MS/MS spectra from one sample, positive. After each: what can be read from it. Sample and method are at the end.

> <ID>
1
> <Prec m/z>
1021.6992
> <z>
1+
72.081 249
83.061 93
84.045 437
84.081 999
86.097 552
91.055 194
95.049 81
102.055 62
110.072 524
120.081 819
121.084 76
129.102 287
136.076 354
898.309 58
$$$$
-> Fragments with one fitting formula: 120.081 C8H10N+, 110.072 C5H8N3+, 102.055 C4H8NO2+, 95.049 C6H7O+, 91.055 C7H7+, 86.097 C5H12N+, 84.081 C5H10N+, 84.045 C4H6NO+, 83.061 C4H7N2+, 72.081 C4H10N+. Possible markers: 120.081 (phenylalanine immonium), 110.072 (histidine immonium), 91.055 (benzyl or tropylium). RT 297 s.

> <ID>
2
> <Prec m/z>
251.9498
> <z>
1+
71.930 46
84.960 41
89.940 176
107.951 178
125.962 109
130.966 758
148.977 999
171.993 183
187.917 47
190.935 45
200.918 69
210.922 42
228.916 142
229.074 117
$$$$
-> Reads as inorganic or metal-containing ion. (p = 0.80). RT 237 s.

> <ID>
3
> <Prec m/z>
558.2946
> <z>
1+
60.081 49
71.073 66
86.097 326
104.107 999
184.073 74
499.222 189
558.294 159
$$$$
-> Tentatively the lipid LPC 18:2 (C26H50NO7P, [M+K]+). (p = 0.58). RT 384 s.
Annotated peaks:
  60.081 C3H10N+
  86.097 C5H12N+
  104.107 C5H14NO+
  499.222 C23H41KO7P+
  558.294 C26H50KNO7P+ precursor

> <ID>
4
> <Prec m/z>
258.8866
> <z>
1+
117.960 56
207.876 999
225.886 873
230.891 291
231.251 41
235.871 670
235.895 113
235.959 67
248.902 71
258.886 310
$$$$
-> Reads as iron adduct ion (Fe2C4H5NO5+). (p = 0.76). RT 408 s.

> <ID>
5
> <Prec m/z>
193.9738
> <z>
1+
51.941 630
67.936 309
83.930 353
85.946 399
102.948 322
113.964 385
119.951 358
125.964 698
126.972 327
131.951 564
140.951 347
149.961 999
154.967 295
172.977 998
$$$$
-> Reads as inorganic or metal-containing ion. (p = 0.80). RT 375 s.

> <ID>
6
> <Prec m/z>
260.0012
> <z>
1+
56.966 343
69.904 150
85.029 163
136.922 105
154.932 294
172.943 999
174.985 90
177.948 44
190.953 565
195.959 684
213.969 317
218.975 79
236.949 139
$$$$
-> Reads as inorganic or metal-containing ion. (p = 0.80). RT 207 s.

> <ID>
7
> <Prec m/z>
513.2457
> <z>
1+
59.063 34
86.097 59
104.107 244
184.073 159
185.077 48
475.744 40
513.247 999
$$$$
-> Fragments with one fitting formula: 104.107 C5H14NO+, 86.097 C5H12N+. Possible markers: 104.107 (choline). RT 316 s.

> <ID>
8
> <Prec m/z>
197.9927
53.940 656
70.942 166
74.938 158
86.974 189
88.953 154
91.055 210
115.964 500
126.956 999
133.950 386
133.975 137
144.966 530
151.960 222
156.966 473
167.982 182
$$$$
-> Reads as inorganic or metal-containing ion. (p = 0.80). RT 308 s.

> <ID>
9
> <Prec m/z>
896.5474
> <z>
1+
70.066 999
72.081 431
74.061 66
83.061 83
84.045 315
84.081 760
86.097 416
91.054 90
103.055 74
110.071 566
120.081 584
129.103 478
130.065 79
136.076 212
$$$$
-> Fragments with one fitting formula: 130.065 C9H8N+, 129.103 C6H13N2O+, 120.081 C8H10N+, 110.071 C5H8N3+, 103.055 C8H7+, 91.054 C7H7+, 86.097 C5H12N+, 84.081 C5H10N+, 84.045 C4H6NO+, 83.061 C4H7N2+, 74.061 C3H8NO+, 72.081 C4H10N+, 70.066 C4H8N+. Possible markers: 120.081 (phenylalanine immonium), 110.071 (histidine immonium), 86.097 (leucine or isoleucine immonium). RT 274 s.

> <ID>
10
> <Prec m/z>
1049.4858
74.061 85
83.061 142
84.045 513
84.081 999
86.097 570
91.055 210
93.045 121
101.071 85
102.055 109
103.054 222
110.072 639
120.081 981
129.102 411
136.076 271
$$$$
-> Fragments with one fitting formula: 120.081 C8H10N+, 110.072 C5H8N3+, 103.054 C8H7+, 102.055 C4H8NO2+, 101.071 C4H9N2O+, 93.045 C5H5N2+, 91.055 C7H7+, 86.097 C5H12N+, 84.081 C5H10N+, 84.045 C4H6NO+, 83.061 C4H7N2+, 74.061 C3H8NO+. Possible markers: 120.081 (phenylalanine immonium), 110.072 (histidine immonium), 91.055 (benzyl or tropylium). RT 275 s.

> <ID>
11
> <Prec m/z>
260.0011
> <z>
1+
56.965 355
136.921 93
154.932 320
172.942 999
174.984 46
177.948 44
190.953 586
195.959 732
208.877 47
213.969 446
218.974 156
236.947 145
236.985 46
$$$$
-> Reads as inorganic or metal-containing ion. (p = 0.80). RT 230 s.

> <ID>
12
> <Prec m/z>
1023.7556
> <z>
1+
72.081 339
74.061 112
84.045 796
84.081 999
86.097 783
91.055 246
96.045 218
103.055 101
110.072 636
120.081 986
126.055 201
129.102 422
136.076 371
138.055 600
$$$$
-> Fragments with one fitting formula: 136.076 C8H10NO+, 120.081 C8H10N+, 110.072 C5H8N3+, 103.055 C8H7+, 96.045 C5H6NO+, 91.055 C7H7+, 86.097 C5H12N+, 84.081 C5H10N+, 84.045 C4H6NO+, 74.061 C3H8NO+, 72.081 C4H10N+. Possible markers: 136.076 (tyrosine immonium), 120.081 (phenylalanine immonium), 110.072 (histidine immonium). RT 304 s.

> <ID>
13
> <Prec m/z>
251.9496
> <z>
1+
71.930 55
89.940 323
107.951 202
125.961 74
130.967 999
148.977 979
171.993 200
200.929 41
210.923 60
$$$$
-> Reads as inorganic or metal-containing ion. (p = 0.80). RT 290 s.

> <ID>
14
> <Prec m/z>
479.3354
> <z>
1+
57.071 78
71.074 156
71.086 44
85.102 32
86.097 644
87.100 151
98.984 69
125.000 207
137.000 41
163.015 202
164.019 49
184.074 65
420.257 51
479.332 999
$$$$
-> Fragments with one fitting formula: 86.097 C5H12N+, 85.102 C6H13+, 71.086 C5H11+, 57.071 C4H9+. RT 393 s.

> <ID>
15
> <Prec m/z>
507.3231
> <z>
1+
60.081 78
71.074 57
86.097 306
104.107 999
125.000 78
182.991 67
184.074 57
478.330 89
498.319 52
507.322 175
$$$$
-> Fragments with one fitting formula: 104.107 C5H14NO+, 86.097 C5H12N+, 60.081 C3H10N+. Possible markers: 104.107 (choline). RT 394 s.

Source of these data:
Instrument: Q Exactive
Run type: pooled QC
Method: polar C18, positive mode, Q Exactive
Dataset: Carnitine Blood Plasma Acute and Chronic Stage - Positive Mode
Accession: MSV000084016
